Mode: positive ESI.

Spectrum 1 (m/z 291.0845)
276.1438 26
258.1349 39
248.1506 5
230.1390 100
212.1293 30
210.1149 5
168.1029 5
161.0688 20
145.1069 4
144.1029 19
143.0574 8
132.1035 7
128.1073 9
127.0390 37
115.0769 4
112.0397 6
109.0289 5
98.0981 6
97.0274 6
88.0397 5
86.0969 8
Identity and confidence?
Tentative composition C10H20KO7+. This ion alone may not settle the call. Much of the strong signal is not assigned to this ion. It comes off at 22 s.

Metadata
Source given for the study: food metagenome
Acquired on: maXis
Preparation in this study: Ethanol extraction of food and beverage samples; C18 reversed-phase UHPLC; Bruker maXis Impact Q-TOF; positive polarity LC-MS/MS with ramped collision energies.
Extract: ethanol
Material: food and beverage
Method: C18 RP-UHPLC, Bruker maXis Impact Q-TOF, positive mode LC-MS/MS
Data set: Global Foodomics dataset 3500
